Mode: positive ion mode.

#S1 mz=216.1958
DOMINANT, over 60%: 184.1698 [C11H22NO+ (loss of CH4O)]	198.1851 [C12H24NO+ (loss of H2O)]	216.1958 [C12H26NO2+ (precursor)]
MINOR, 5 to 25%: 112.0084	200.1814
Result: C12H26NO2+; most likely C12H25NO2 as [M+H]+. No structure assigned. Elutes at 5.2 min. CE 21.

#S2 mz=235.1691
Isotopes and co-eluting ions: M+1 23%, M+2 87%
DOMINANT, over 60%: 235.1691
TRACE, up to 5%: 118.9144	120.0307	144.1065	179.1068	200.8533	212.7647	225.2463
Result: Best ion formula, uncertain: C15H23O2+. Elutes at 5.2 min. CE 21.

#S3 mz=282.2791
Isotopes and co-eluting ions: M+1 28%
DOMINANT, over 60%: 282.2790 [C18H36NO+ (precursor)]
MINOR, 5 to 25%: 247.2419 [C18H31+ (loss of H2O + NH3)]	265.2525 [C18H33O+ (loss of NH3)]
TRACE, up to 5%: 57.0699 [C4H9+]	69.0698 [C5H9+]	71.0855 [C5H11+]	81.0697 [C6H9+]	83.0855 [C6H11+ (loss of C12H25NO)]	95.0854 [C7H11+ (loss of C11H25NO)]	97.1011 [C7H13+ (loss of C11H23NO)]	100.0757 [C5H10NO+ (loss of C13H26)]	109.1010 [C8H13+ (loss of C10H23NO)]	111.1168 [C8H15+ (loss of C10H21NO)]	114.0913 [C6H12NO+ (loss of C12H24)]	128.1072 [C7H14NO+ (loss of C11H22)]	135.1168 [C10H15+ (loss of C8H21NO)]	142.1228 [C8H16NO+ (loss of C10H20)]	149.1325 [C11H17+ (loss of C7H19NO)]
Result: Tentatively the lipid FA 18:1 amide (C18H35NO, [M+H]+). Elutes at 5.2 min. CE 21.

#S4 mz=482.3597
DOMINANT, over 60%: 341.3051 [C21H41O3+ (loss of C3H12NO3P)]
MINOR, 5 to 25%: 62.0601 [C2H8NO+]	104.1070 [C5H14NO+]	283.1758	421.2717	464.3138	482.3615 [C24H53NO6P+ (precursor)]
TRACE, up to 5%: 80.9478	89.0598	133.0863	155.0105 [C3H8O5P+]	177.1124	198.0527	216.0624	239.8782	310.3103 [C20H40NO+ (loss of C4H13O5P)]	342.3097	465.3798
Result: Tentatively the lipid LPC O-16:0 (C24H52NO6P, [M+H]+). This scan alone may not settle the call. The spectrum may be mixed. Elutes at 5.2 min. CE 21.

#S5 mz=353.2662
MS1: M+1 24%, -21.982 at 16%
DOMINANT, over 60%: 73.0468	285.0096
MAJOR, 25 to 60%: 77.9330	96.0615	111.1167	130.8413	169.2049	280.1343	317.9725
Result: Reads as siloxane background ion. This scan alone may not settle the call. Elutes at 5.2 min. CE 21.

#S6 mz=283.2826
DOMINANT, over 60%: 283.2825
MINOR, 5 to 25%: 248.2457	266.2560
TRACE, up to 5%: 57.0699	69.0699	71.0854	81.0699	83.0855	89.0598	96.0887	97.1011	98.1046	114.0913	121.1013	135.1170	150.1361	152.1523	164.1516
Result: The ion is C18H36NO+. What was isolated is the M+1 isotope of that ion. Elutes at 5.2 min. CE 21.

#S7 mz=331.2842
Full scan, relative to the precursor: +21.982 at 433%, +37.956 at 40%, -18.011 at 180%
DOMINANT, over 60%: 313.2734 [C19H37O3+ (loss of H2O)]
MAJOR, 25 to 60%: 307.2115
MINOR, 5 to 25%: 57.0698 [C4H9+]	95.0855 [C7H11+]	182.9835	194.8209
Result: Tentatively the lipid MG 16:0 (C19H38O4, [M+H]+). Elutes at 5.2 min. CE 21.

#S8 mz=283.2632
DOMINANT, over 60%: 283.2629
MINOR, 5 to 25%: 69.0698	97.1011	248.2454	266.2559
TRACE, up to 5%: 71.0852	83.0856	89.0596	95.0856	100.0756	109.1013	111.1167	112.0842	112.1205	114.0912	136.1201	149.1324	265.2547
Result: C18H35O2+; most likely C18H34O2 as [M+H]+. No structure assigned. The spectrum may be mixed. Elutes at 5.2 min. CE 21.

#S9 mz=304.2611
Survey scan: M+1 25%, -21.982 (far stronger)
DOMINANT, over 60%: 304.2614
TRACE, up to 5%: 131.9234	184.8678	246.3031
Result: The ion is C18H35NNaO+. Another ion of the same compound would help confirm this. Elutes at 5.2 min. CE 21.

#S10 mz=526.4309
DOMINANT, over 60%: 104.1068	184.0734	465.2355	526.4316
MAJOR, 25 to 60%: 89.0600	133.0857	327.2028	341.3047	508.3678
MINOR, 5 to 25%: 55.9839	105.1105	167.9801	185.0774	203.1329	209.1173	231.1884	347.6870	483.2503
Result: No formula scored well. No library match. The spectrum may be mixed. Elutes at 5.2 min. CE 21.

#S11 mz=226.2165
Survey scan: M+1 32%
DOMINANT, over 60%: 226.2166 [C14H28NO+ (precursor)]
MINOR, 5 to 25%: 154.1588 [C10H20N+ (loss of C4H8O)]
TRACE, up to 5%: 65.0071	89.0386	126.1278 [C8H16N+ (loss of C6H12O)]	137.9244	202.0686
Result: Best ion formula, uncertain: C14H28NO+. Elutes at 5.3 min. CE 21.

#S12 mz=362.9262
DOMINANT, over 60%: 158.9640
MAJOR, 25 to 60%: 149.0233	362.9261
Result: Reads as salt cluster ion (C5H5O10Na6+). This scan alone may not settle the call. Elutes at 5.3 min. CE 21.

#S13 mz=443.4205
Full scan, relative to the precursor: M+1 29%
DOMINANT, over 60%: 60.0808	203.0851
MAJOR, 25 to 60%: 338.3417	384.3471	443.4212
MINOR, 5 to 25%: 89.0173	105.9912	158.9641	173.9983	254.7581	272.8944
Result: Best ion formula, uncertain: C26H55N2O3+. Elutes at 5.3 min. CE 21.

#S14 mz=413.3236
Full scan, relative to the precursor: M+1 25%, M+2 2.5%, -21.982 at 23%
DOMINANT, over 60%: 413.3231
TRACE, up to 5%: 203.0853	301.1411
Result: Best ion formula, uncertain: C22H46NaO5+. Another ion of the same compound would help confirm this. Elutes at 5.3 min. CE 21.

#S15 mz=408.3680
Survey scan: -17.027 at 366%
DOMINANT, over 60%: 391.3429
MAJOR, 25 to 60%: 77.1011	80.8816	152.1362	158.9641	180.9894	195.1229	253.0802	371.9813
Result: Best ion formula, uncertain: C22H50NO5+. This scan alone may not settle the call. Some main peaks are unassigned, so the spectrum may be mixed. Elutes at 5.3 min. CE 21.

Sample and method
Organism: Homo sapiens; human cytomegalovirus
MS platform: Thermo Orbitrap Exploris 240
This injection: strain: primary human foreskin fibroblasts (HFF); material: cultured primary fibroblast cells; treatment: HCMV infection with vehicle (water); time: 72 hours post infection; method: positive mode, reversed phase C18; sample source: Primary human fibroblast cells (HFF)
Project: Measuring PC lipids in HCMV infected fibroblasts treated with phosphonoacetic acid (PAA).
